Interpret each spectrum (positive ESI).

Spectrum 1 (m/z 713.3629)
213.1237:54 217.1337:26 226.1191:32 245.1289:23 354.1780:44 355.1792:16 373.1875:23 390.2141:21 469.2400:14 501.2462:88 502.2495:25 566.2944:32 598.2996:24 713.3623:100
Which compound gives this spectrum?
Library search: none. No formula scored well. RT = 3.3 min

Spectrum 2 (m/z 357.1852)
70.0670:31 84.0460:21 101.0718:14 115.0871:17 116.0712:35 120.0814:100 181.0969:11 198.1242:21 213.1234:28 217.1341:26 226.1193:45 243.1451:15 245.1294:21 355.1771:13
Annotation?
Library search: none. No formula scored well. Fragments with one fitting formula: 120.0814 C8H10N+, 116.0712 C5H10NO2+, 115.0871 C5H11N2O+, 101.0718 C4H9N2O+. Commonly read as 120.0814 (phenylalanine immonium), though other structures fit. RT = 3.3 min

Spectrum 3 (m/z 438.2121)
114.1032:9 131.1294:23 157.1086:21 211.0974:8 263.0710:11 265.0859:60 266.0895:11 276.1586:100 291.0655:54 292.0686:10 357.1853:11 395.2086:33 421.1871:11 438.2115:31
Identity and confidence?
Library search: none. No formula scored well. Precursor loses NH3 to 421.1871, C6H10O5 to 276.1586. Fragments with one fitting formula: 157.1086 C6H13N4O+, 131.1294 C5H15N4+. RT = 3.2 min

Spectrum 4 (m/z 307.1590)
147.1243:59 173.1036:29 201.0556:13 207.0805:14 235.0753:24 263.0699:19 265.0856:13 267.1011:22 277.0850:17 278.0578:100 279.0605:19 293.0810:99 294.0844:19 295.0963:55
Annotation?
Likely metal adduct ion. Confidence 0.56. RT = 3.2 min

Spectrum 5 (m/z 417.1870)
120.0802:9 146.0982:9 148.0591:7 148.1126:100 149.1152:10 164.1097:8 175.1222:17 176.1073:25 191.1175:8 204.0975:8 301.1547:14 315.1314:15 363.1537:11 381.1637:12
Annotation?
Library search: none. No formula scored well. Fragments with one fitting formula: 148.1126 C10H14N+. RT = 0.8 min

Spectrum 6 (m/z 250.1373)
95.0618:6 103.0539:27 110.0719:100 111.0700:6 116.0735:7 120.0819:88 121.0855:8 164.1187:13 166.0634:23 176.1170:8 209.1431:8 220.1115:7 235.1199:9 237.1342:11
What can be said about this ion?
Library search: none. No formula scored well. Fragments with one fitting formula: 164.1187 C9H14N3+, 103.0539 C8H7+. RT = 2.5 min

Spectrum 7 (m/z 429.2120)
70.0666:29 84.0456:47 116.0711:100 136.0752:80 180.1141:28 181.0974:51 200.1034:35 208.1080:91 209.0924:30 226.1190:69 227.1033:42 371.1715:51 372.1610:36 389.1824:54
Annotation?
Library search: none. No formula scored well. Fragments with one fitting formula: 116.0711 C5H10NO2+. RT = 3.0 min

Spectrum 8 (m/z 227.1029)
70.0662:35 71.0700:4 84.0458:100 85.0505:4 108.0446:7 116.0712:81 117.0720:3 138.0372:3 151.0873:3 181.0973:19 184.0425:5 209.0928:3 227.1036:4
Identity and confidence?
Composition C10H15N2O4+; not identified further. Class: Carboxylic acids and derivatives. This scan alone may not settle the call. Confidence 0.98. RT = 0.6 min.
Peak assignments: 70.0662: C4H8N+ (loss of C6H7NO4); 108.0446: C6H6NO+ (loss of C4H9NO3); 116.0712: C5H10NO2+ (loss of C5H5NO2); 181.0973: C9H13N2O2+ (loss of CH2O2); 227.1036: C10H15N2O4+ precursor

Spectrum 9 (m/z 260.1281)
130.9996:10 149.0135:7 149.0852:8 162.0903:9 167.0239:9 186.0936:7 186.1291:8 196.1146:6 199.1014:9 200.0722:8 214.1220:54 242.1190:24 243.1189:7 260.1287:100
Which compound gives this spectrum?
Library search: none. No formula scored well. Precursor loses CH2O2 to 214.1220. RT = 1.6 min

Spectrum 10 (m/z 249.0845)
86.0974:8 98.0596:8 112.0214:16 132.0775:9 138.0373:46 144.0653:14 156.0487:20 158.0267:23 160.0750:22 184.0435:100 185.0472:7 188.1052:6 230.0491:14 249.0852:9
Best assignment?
Composition C10H14N2NaO4+; not identified further. This ion alone may not settle the call. Some main peaks are unassigned, so the spectrum may be mixed. RT = 0.6 min

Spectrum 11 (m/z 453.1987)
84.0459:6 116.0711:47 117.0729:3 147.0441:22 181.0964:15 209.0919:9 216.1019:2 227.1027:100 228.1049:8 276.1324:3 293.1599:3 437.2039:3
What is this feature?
Tentative composition C20H29N4O8+. Confidence 0.81. RT = 0.6 min.
Peak assignments: 116.0711: C5H10NO2+; 147.0441: C9H7O2+; 209.0919: C10H13N2O3+; 227.1027: C10H15N2O4+

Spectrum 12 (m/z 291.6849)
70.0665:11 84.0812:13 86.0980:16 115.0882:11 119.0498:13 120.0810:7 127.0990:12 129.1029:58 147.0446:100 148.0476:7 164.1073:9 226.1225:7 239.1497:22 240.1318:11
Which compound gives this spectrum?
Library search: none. No formula scored well. Fragments with one fitting formula: 84.0812 C5H10N+. RT = 0.9 min

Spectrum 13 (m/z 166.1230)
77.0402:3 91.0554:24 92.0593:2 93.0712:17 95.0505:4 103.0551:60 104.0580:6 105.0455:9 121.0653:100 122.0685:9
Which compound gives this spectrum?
Composition C10H16NO+; not identified further. This scan alone may not settle the call. Confidence 0.98. RT = 0.4 min.
Peak assignments: 91.0554: C7H7+ (loss of C3H9NO); 103.0551: C8H7+ (loss of C2H9NO); 121.0653: C8H9O+ (loss of C2H7N)

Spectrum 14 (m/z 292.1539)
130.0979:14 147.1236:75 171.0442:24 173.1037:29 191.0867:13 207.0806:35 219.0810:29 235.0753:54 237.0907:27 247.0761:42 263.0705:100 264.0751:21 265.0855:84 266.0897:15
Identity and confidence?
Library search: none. No formula scored well. Fragments with one fitting formula: 173.1037 C6H13N4O2+, 130.0979 C5H12N3O+. RT = 3.2 min

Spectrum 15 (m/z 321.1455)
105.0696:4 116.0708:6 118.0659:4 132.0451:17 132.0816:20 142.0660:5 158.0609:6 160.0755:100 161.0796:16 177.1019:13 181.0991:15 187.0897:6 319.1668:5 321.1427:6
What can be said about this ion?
C16H21N2O5+; most likely C16H20N2O5 as [M+H]+. No structure assigned. Confidence 0.81. RT = 0.8 min.
Peak assignments: 105.0696: C8H9+; 116.0708: C5H10NO2+; 118.0659: C8H8N+; 132.0451: C8H6NO+ (loss of C8H15NO4); 132.0816: C9H10N+ (loss of C7H11NO5); 142.0660: C10H8N+ (loss of C6H13NO5); 158.0609: C10H8NO+ (loss of C6H13NO4); 160.0755: C10H10NO+ (loss of C6H11NO4); 177.1019: C10H13N2O+ (loss of C6H8O4); 321.1427: C16H21N2O5+ precursor
Candidates for C16H20N2O5 [M+H]+, with the chance of each: O=C(O)CCCC(NCCc1c[nH]c2ccc(O)cc12)C(=O)O (in silico): 0.15; O=C(O)CCC(O)CC(=O)NCCc1c[nH]c2ccc(O)cc12 (in silico): 0.03; something else: 0.82

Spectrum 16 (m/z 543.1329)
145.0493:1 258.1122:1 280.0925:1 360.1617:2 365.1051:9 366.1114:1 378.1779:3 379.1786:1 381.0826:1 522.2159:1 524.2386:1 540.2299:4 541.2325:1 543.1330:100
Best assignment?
Composition C21H28NaO15+; not identified further. This scan alone may not settle the call. RT = 0.2 min

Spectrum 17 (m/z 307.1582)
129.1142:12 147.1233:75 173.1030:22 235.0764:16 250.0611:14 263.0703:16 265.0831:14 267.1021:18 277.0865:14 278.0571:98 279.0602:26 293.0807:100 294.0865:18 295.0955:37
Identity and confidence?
Likely metal adduct ion. Confidence 0.56. RT = 2.9 min

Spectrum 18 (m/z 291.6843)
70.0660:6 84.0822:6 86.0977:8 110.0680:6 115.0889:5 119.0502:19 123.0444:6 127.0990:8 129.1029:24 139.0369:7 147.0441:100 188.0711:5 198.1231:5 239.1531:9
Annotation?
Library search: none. No formula scored well. RT = 0.8 min

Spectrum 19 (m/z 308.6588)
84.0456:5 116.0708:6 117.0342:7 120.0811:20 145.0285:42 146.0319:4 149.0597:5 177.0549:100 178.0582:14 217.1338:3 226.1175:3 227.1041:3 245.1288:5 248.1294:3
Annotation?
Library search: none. No formula scored well. RT = 3.1 min

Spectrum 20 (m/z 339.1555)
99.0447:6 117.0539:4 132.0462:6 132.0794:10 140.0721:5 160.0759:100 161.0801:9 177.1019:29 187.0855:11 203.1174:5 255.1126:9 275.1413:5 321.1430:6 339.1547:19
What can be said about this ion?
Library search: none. No formula scored well. Precursor loses C6H10O5 to 177.1019. Fragments with one fitting formula: 99.0447 C5H7O2+. RT = 0.7 min

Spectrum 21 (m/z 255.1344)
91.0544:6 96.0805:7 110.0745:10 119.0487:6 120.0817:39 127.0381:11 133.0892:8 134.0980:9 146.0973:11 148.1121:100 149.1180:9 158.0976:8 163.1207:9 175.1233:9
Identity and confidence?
C12H19N2O4+; most likely C12H18N2O4 as [M+H]+. No structure assigned. Confidence 0.85. RT = 0.8 min.
Peak assignments: 91.0544: C7H7+ (loss of C5H12N2O4); 96.0805: C6H10N+ (loss of C6H9NO4); 119.0487: C8H7O+ (loss of C4H12N2O3); 120.0817: C8H10N+ (loss of C4H9NO4); 146.0973: C10H12N+ (loss of C2H7NO4); 148.1121: C10H14N+ (loss of C2H5NO4); 158.0976: C11H12N+ (loss of CH7NO4); 175.1233: C11H15N2+ (loss of CH4O4)
Candidates for C12H18N2O4 [M+H]+, with the chance of each: pyrraline, NC(CCCCn1c(C=O)ccc1CO)C(=O)O: 0.30; something else: 0.70

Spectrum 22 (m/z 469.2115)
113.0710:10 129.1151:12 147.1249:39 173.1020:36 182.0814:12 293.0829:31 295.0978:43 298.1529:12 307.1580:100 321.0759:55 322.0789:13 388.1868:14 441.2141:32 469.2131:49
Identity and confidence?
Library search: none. No formula scored well. Precursor loses C6H10O5 to 307.1580. Fragments with one fitting formula: 147.1249 C5H15N4O+, 113.0710 C5H9N2O+. RT = 2.9 min

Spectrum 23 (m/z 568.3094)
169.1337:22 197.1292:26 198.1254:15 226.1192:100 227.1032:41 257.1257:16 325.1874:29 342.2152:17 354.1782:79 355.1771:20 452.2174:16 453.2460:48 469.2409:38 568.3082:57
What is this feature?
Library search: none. No formula scored well. RT = 0.9 min

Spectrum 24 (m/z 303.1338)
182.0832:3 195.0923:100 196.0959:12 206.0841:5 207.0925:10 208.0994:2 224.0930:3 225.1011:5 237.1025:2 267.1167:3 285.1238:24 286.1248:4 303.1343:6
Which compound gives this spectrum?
Tentatively Aspergillspin B, OCC(O)C(O)CC(O)c1nccc2c1[nH]c1ccccc12 (C16H18N2O4, [M+H]+). Confidence 0.63. RT = 2.3 min.
Peak assignments: 195.0923: C13H11N2+ (loss of C3H8O4); 207.0925: C14H11N2+ (loss of C2H8O4); 285.1238: C16H17N2O3+ (loss of H2O); 303.1343: C16H19N2O4+ precursor
Candidates for C16H18N2O4 [M+H]+, with the chance of each: Aspergillspin B, OCC(O)C(O)CC(O)c1nccc2c1[nH]c1ccccc12: 0.63; something else: 0.37

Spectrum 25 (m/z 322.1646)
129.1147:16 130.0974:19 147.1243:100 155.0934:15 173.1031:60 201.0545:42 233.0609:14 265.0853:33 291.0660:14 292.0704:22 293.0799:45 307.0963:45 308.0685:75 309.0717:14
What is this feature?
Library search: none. No formula scored well. Fragments with one fitting formula: 173.1031 C6H13N4O2+, 155.0934 C6H11N4O+, 147.1243 C5H15N4O+, 130.0974 C5H12N3O+. RT = 3.3 min

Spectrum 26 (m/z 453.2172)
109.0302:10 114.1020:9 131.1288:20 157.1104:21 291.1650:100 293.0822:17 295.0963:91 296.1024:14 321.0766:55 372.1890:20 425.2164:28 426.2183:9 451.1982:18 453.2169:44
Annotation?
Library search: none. No formula scored well. Precursor loses C6H10O5 to 291.1650. RT = 2.9 min

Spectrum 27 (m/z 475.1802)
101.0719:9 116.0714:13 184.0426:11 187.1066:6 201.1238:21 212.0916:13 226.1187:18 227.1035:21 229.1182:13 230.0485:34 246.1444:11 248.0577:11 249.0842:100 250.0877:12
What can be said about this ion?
Composition C20H28N4NaO8+; not identified further. This scan alone may not settle the call. Confidence 0.90. RT = 0.6 min.
Peak assignments: 101.0719: C4H9N2O+; 116.0714: C5H10NO2+; 187.1066: C6H16N2NaO3+; 201.1238: C9H17N2O3+; 212.0916: C10H14NO4+; 226.1187: C10H16N3O3+; 227.1035: C10H15N2O4+; 229.1182: C10H17N2O4+; 248.0577: C15H8N2O2+•

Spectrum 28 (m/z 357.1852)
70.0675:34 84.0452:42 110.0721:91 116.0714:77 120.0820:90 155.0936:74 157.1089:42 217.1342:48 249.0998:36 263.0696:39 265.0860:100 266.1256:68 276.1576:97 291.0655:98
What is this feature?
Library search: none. No formula scored well. Fragments with one fitting formula: 157.1089 C6H13N4O+, 116.0714 C5H10NO2+, 84.0452 C4H6NO+. Commonly read as 84.0452 (glutamate or glutamine fragment), though other structures fit. RT = 3.2 min

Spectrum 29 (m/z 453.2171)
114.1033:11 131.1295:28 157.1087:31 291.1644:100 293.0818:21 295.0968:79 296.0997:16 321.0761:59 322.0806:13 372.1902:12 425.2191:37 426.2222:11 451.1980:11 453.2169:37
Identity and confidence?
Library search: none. No formula scored well. Precursor loses C6H10O5 to 291.1644. Fragments with one fitting formula: 157.1087 C6H13N4O+, 131.1295 C5H15N4+. RT = 3.2 min

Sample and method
Source given for the study: food metagenome
Acquired on: maXis
Study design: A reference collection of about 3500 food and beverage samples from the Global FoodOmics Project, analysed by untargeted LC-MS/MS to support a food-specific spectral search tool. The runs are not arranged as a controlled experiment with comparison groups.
Extract: ethanol
Material: food and beverage
Method: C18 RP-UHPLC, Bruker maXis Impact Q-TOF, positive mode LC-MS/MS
Dataset: Global Foodomics dataset 3500
